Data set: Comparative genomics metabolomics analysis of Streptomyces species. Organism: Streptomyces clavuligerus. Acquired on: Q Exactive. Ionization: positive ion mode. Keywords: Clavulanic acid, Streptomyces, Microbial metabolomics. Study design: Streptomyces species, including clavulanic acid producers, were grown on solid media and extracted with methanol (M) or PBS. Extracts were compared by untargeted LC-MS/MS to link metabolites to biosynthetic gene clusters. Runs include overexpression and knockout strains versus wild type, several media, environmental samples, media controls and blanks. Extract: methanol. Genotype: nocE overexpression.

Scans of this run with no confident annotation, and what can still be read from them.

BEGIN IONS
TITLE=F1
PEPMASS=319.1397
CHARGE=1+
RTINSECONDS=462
188.0705 100 C11H10NO2+
130.0651 57 C9H8N+
146.0600 41 C9H8NO+
86.0969 40 C5H12N+
201.1232 38
285.0866 35
159.1126 34 C7H15N2O2+
302.1132 31
84.0813 30 C5H10N+
160.1165 29
102.0917 28 C5H12NO+
243.0762 22 C13H11N2O3+
159.0919 20 C10H11N2+
72.0814 20 C4H10N+
87.0558 20 C3H7N2O+
205.0972 17 C11H13N2O2+
260.1026 15 C13H14N3O3+
70.0658 15 C4H8N+
87.1002 14
100.0396 14 C4H6NO2+
284.1025 13
170.0599 12 C11H8NO+
120.0809 11 C8H10N+
132.1019 11 C6H14NO2+
169.0757 11 C11H9N2+
84.0449 10 C4H6NO+
190.1267 10
273.1343 9 C14H17N4O2+
132.0808 9 C9H10N+
239.0810 9
171.0916 9 C11H11N2+
144.0807 9 C10H10N+
319.1354 8
143.1178 8 C7H15N2O+
144.1215 8
188.1097 8
END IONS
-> Likely Asn-Trp, NC(=O)CC(N)C(=O)NC(Cc1c[nH]c2ccccc12)C(=O)O or a close isomer (C15H18N4O4, [M+H]+).
Possible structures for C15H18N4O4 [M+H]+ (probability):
- Asn-Trp, NC(=O)CC(N)C(=O)NC(Cc1c[nH]c2ccccc12)C(=O)O 0.71
- not listed 0.29

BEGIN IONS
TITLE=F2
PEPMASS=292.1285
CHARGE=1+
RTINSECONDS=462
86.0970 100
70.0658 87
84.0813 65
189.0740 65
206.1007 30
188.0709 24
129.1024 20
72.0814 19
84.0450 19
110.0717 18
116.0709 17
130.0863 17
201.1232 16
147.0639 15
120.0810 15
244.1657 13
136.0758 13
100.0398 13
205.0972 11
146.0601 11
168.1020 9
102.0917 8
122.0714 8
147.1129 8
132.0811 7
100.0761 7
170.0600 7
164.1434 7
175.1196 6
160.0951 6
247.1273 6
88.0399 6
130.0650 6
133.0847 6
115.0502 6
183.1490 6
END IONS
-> Low-mass fragments fit 147.1129 C6H15N2O2+, 136.0758 C8H10NO+, 132.0811 C9H10N+, 130.0863 C6H12NO2+, 130.0650 C9H8N+, 129.1024 C6H13N2O+, 122.0714 C6H8N3+, 120.0810 C8H10N+, 116.0709 C5H10NO2+, 115.0502 C4H7N2O2+, 110.0717 C5H8N3+, 102.0917 C5H12NO+, 100.0761 C5H10NO+, 100.0398 C4H6NO2+, 88.0399 C3H6NO2+, 86.0970 C5H12N+, 84.0813 C5H10N+, 84.0450 C4H6NO+, 72.0814 C4H10N+, 70.0658 C4H8N+. Tentative formulas, best first: C14H18N3O4+ (score 0.13, explains 83%). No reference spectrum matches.

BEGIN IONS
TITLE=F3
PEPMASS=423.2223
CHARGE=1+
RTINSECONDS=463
86.0970 100 C5H12N+
120.0810 91 C8H10N+
166.0862 82 C9H12NO2+
187.0714 72 C7H11N2O4+
70.0658 72 C4H8N+
141.0659 50 C6H9N2O2+
159.0765 48 C6H11N2O3+
84.0450 47 C4H6NO+
237.1232 46 C12H17N2O3+
102.0554 38 C4H8NO2+
136.0758 30 C8H10NO+
84.0814 28 C5H10N+
110.0716 25 C5H8N3+
258.1084 22 C10H16N3O5+
72.0815 21 C4H10N+
129.1023 18 C6H13N2O+
242.1497 17 C11H20N3O3+
124.0396 16 C6H6NO2+
116.0708 15 C5H10NO2+
131.1180 14 C6H15N2O+
156.0768 14 C6H10N3O2+
197.1284 13 C10H17N2O2+
182.0812 13 C9H12NO3+
96.0449 12 C5H6NO+
213.1232 11 C10H17N2O3+
423.2277 10
83.0609 9 C4H7N2+
173.0919 9 C7H13N2O3+
196.1448 9 C10H18N3O+
129.0657 8 C5H9N2O2+
225.1230 8 C11H17N2O3+
155.0815 7 C7H11N2O2+
165.0544 7 C9H9O3+
223.1080 7 C11H15N2O3+
101.0714 6 C4H9N2O+
191.1173 6
END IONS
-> Best ion formula, uncertain: C18H32N4NaO6+. Another ion of the same compound would help confirm this.

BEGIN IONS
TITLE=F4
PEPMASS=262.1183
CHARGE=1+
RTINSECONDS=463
188.0706 100 C11H10NO2+
146.0600 40 C9H8NO+
132.0808 35 C9H10N+
205.0971 29 C11H13N2O2+
216.1131 23 C12H14N3O+
130.0652 21 C9H8N+
262.1184 15 precursor
85.0402 15 C3H5N2O+
159.0917 13 C10H11N2+
244.1080 10 C13H14N3O2+
170.0600 9 C11H8NO+
144.0808 8 C10H10N+
187.0866 8 C11H11N2O+
171.0916 6 C11H11N2+
118.0653 5 C8H8N+
199.0866 4
86.0970 3
END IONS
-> Tentatively Glycyl-tryptophan, NCC(=O)NC(Cc1c[nH]c2ccccc12)C(=O)O or a related isomer (C13H15N3O3, [M+H]+). Likely class: Carboxylic acids and derivatives.
Possible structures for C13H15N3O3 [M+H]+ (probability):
- Glycyl-tryptophan, NCC(=O)NC(Cc1c[nH]c2ccccc12)C(=O)O 0.68
- not listed 0.32

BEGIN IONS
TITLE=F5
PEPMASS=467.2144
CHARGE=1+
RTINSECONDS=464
70.0658 100 C4H8N+
86.0970 98 C5H12N+
136.0758 77 C8H10NO+
110.0716 48 C5H8N3+
120.0810 42 C8H10N+
72.0815 33 C4H10N+
193.0971 27 C10H13N2O2+
84.0814 23 C5H10N+
102.0554 23 C4H8NO2+
84.0449 21 C4H6NO+
156.0767 20 C6H10N3O2+
166.0862 17 C9H12NO2+
155.0815 16 C7H11N2O2+
116.0711 16 C5H10NO2+
229.1185 14 C10H17N2O4+
74.0607 12 C3H8NO+
221.0928 11 C11H13N2O3+
127.0501 10 C5H7N2O2+
183.1130 9 C9H15N2O2+
324.1903 9
277.1177 9
127.0866 9 C6H11N2O+
115.0870 8 C5H11N2O+
129.1025 8 C6H13N2O+
182.0809 7 C9H12NO3+
173.0922 7 C7H13N2O3+
173.0568 6 C6H9N2O4+
226.1187 6 C10H16N3O3+
101.0713 6 C4H9N2O+
118.0866 6 C5H12NO2+
159.0765 6 C6H11N2O3+
91.0548 6 C7H7+
449.2430 6
235.1180 5 C10H19O6+
143.1182 5 C7H15N2O+
267.1345 5 C13H19N2O4+
END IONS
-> Best ion formula, uncertain: C21H31N4O8+.

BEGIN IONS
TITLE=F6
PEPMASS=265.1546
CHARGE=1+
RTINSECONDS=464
120.0810 100 C8H10N+
72.0815 77 C4H10N+
74.0607 76 C3H8NO+
166.0863 56 C9H12NO2+
70.0658 44 C4H8N+
120.0446 28 C7H6NO+
73.0848 28
86.0970 25 C5H12N+
84.0814 20 C5H10N+
84.0450 11 C4H6NO+
146.0601 10 C9H8NO+
135.0666 10
249.1230 10 C13H17N2O3+
221.1286 10 C12H17N2O2+
154.0847 7
175.1193 7
110.0717 7
121.0844 6
116.0709 6 C5H10NO2+
168.0907 6
100.0397 6 C4H6NO2+
152.0706 6 C8H10NO2+
167.0904 5
194.0811 5 C10H12NO3+
82.0658 4 C5H8N+
74.0881 4
103.0545 4
91.0548 3
130.0651 3
112.0874 3
END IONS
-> Tentatively Valylphenylalanine, CC(C)C(N)C(=O)NC(Cc1ccccc1)C(=O)O or a related isomer (C14H20N2O3, [M+H]+). Likely class: Carboxylic acids and derivatives.

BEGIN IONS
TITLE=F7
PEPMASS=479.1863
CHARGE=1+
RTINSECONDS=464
86.0970 100 C5H12N+
136.0758 32 C8H10NO+
120.0811 24 C8H10N+
70.0658 22 C4H8N+
110.0716 14
72.0815 12 C4H10N+
102.0554 9 C4H8NO2+
84.0450 9 C4H6NO+
138.0550 9 C7H8NO2+
338.2072 8
187.0713 8 C7H11N2O4+
159.0766 6 C6H11N2O3+
182.0810 6 C9H12NO3+
141.0658 6 C6H9N2O2+
235.1097 5
84.0813 5 C5H10N+
148.0609 5 C5H10NO4+
207.1122 5
221.0919 5 C11H13N2O3+
143.1178 5 C7H15N2O+
247.1289 5 C10H19N2O5+
463.2592 5
277.1177 4
295.1650 4 C15H23N2O4+
261.1442 4 C11H21N2O5+
121.0845 4
116.0710 3
300.1544 3
END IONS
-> Tentatively (NAG)(NAM)-None, CC(=O)NC1C(OC2C(CO)OC(O)C(NC(C)=O)C2OC(C)C(=O)O)OC(CO)C(O)C1O or a related isomer (C19H32N2O13, [M+H-H2O]+). This scan alone may not settle the call.
Possible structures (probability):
- (NAG)(NAM)-None, CC(=O)NC1C(OC2C(CO)OC(O)C(NC(C)=O)C2OC(C)C(=O)O)OC(CO)C(O)C1O as [M+H-H2O]+ 0.30
- (NAG)(anNAM)-None, CC(=O)NC1C(OC2C3COC(O3)C(NC(C)=O)C2OC(C)C(=O)O)OC(CO)C(O)C1O as [M+H]+ 0.05
- beta-MurNAc-(1->4)-GlcpNAc, CC(=O)NC1C(O)OC(CO)C(OC2OC(CO)C(O)C(OC(C)C(=O)O)C2NC(C)=O)C1O as [M+H-H2O]+ 0.04
- not listed 0.61

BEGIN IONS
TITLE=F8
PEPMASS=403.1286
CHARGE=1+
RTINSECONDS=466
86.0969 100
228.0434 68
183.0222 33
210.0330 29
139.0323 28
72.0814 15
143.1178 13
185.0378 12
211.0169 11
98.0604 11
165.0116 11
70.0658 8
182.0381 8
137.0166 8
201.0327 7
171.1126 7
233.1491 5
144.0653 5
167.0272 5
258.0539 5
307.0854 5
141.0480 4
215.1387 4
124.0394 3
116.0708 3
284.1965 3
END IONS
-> Low-mass fragments fit 143.1178 C7H15N2O+, 98.0604 C5H8NO+, 86.0969 C5H12N+, 72.0814 C4H10N+, 70.0658 C4H8N+. Formula: undetermined. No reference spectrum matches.

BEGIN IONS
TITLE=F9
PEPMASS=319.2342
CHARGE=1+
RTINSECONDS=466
188.0706 100
159.0916 50 C10H11N2+
84.0813 44 C5H10N+
72.0814 42 C4H10N+
70.0658 37 C4H8N+
205.0972 35
86.0970 34 C5H12N+
201.1234 33 C9H17N2O3+
160.0968 33 C7H14NO3+
146.0601 31 C9H8NO+
102.0917 23 C5H12NO+
319.2325 21 precursor
120.0810 15 C8H10N+
100.0398 14 C4H6NO2+
84.0449 13 C4H6NO+
132.0809 13 C9H10N+
116.0709 13 C5H10NO2+
130.0652 13 C9H8N+
87.0558 13 C3H7N2O+
184.0969 12
73.0848 11
110.0716 11 C5H8N3+
220.1372 11
174.1124 10 C8H16NO3+
170.0601 9 C11H8NO+
262.1187 9
132.1020 8 C6H14NO2+
188.1096 8
114.0552 8 C5H8NO2+
142.0501 7 C6H8NO3+
187.0866 7
144.0789 7
130.0863 7 C6H12NO2+
159.1113 7
87.1002 7
187.1077 7 C8H15N2O3+
END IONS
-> C14H31N4O4+; most likely C14H30N4O4 as [M+H]+. No structure assigned. This scan alone may not settle the call.
Possible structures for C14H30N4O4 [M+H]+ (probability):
- NCCCCCN(O)C(=O)CCC(=O)NCCCCCNO (in silico) 0.14
- NCCCCCN(O)C(=O)CCC(=O)N(O)CCCCCN (in silico) 0.03
- not listed 0.83

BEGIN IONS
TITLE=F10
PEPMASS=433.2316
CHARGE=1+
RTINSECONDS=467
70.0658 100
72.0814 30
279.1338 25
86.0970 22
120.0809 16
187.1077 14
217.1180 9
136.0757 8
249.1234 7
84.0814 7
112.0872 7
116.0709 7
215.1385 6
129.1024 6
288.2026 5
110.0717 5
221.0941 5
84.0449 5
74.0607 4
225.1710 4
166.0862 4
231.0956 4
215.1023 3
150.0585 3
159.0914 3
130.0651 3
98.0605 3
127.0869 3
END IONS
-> Low-mass fragments fit 136.0757 C8H10NO+, 129.1024 C6H13N2O+, 120.0809 C8H10N+, 116.0709 C5H10NO2+, 112.0872 C5H10N3+, 86.0970 C5H12N+, 84.0814 C5H10N+, 72.0814 C4H10N+, 70.0658 C4H8N+. Formula: undetermined. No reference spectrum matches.

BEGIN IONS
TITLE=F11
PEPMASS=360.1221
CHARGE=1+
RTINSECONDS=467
98.0604 100 C5H8NO+
144.0655 75 C6H10NO3+
190.0725 47
189.0691 46 C7H13N2O2S+
99.0637 46
145.0691 44 C7H13OS+
298.0931 32
160.0426 17 C6H10NO2S+
156.0477 13 C7H10NOS+
114.0375 13 C5H8NS+
161.0460 13
157.0512 11
143.0814 9 C6H11N2O2+
70.0658 9 C4H8N+
183.0304 8
155.0813 8 C7H11N2O2+
182.0269 8 C8H8NO2S+
202.0903 8 C9H16NO2S+
156.0851 7 C8H14NS+
317.1352 7
201.0869 7 C8H13N2O4+
86.0969 6 C5H12N+
115.0413 6
184.0797 5 C9H14NOS+
97.0764 5 C5H9N2+
72.0814 5 C4H10N+
183.0763 4
185.0637 4
297.0895 3
87.0268 3
109.0764 3
184.0604 3
END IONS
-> Tentatively Isopenicillin N, CC1(C)SC2C(NC(=O)CCCC(N)C(=O)O)C(=O)N2C1C(=O)O or a related isomer (C14H21N3O6S, [M+H]+).
Possible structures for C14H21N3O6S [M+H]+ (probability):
- Isopenicillin N, CC1(C)SC2C(NC(=O)CCCC(N)C(=O)O)C(=O)N2C1C(=O)O 0.53
- CC1(C(=O)O)CSC2C(NC(=O)CCCC(N)C(=O)O)C(=O)N2C1 0.03
- not listed 0.44

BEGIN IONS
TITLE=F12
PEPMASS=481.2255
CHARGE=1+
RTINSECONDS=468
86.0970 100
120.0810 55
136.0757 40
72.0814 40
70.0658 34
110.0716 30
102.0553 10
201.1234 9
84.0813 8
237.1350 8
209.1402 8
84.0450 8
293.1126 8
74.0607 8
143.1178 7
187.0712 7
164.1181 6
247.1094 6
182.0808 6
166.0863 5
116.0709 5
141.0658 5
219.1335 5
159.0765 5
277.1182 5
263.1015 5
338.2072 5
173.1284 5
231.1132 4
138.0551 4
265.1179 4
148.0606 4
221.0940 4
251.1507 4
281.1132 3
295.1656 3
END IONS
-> Low-mass fragments fit 164.1181 C9H14N3+, 143.1178 C7H15N2O+, 141.0658 C6H9N2O2+, 136.0757 C8H10NO+, 120.0810 C8H10N+, 116.0709 C5H10NO2+, 110.0716 C5H8N3+, 102.0553 C4H8NO2+, 86.0970 C5H12N+, 84.0813 C5H10N+, 84.0450 C4H6NO+, 74.0607 C3H8NO+, 72.0814 C4H10N+, 70.0658 C4H8N+. Formula: undetermined. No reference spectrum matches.

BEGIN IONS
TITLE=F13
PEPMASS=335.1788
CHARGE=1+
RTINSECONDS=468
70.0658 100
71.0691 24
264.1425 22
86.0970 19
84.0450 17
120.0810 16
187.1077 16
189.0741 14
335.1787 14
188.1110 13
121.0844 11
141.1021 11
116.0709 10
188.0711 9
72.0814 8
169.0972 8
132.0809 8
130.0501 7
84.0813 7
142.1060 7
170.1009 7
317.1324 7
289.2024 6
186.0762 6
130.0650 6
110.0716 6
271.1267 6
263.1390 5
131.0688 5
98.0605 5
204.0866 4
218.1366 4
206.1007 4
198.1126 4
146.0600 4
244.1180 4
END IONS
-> Low-mass fragments fit 169.0972 C8H13N2O2+, 141.1021 C7H13N2O+, 132.0809 C9H10N+, 130.0650 C9H8N+, 130.0501 C5H8NO3+, 120.0810 C8H10N+, 116.0709 C5H10NO2+, 110.0716 C5H8N3+, 86.0970 C5H12N+, 84.0813 C5H10N+, 84.0450 C4H6NO+, 72.0814 C4H10N+, 70.0658 C4H8N+. Tentative formulas, best first: C18H27N2O2S+ (score 0.41, explains 73%). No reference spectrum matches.

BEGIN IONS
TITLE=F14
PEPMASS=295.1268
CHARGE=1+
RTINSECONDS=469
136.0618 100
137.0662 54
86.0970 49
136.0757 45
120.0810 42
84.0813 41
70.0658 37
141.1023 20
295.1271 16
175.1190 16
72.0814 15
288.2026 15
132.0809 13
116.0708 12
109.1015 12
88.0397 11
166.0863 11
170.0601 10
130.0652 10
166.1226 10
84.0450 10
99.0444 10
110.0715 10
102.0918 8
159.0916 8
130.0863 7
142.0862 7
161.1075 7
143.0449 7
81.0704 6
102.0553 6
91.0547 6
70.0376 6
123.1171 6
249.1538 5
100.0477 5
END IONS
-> Low-mass fragments fit 166.1226 C10H16NO+, 159.0916 C10H11N2+, 142.0862 C7H12NO2+, 141.1023 C7H13N2O+, 136.0757 C8H10NO+, 136.0618 C5H6N5+, 132.0809 C9H10N+, 130.0863 C6H12NO2+, 130.0652 C9H8N+, 120.0810 C8H10N+, 116.0708 C5H10NO2+, 110.0715 C5H8N3+, 109.1015 C8H13+, 102.0918 C5H12NO+, 102.0553 C4H8NO2+, 99.0444 C5H7O2+, 91.0547 C7H7+, 88.0397 C3H6NO2+, 86.0970 C5H12N+, 84.0813 C5H10N+, 84.0450 C4H6NO+, 81.0704 C6H9+, 72.0814 C4H10N+, 70.0658 C4H8N+. Formula: undetermined. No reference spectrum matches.

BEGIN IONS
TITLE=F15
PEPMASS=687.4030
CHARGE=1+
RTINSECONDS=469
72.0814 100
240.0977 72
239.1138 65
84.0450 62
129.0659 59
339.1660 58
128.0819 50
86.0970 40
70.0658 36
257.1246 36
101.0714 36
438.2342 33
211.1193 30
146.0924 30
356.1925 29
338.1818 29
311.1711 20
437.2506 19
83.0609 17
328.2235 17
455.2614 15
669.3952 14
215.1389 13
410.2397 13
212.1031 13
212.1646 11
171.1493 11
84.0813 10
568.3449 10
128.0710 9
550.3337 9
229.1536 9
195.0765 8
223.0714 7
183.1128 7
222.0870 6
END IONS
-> Neutral losses: H2O to 669.3952. Low-mass fragments fit 171.1493 C9H19N2O+, 146.0924 C5H12N3O2+, 129.0659 C5H9N2O2+, 128.0819 C5H10N3O+, 128.0710 C6H10NO2+, 101.0714 C4H9N2O+, 86.0970 C5H12N+, 84.0813 C5H10N+, 84.0450 C4H6NO+, 83.0609 C4H7N2+, 72.0814 C4H10N+, 70.0658 C4H8N+. Formula: undetermined. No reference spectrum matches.
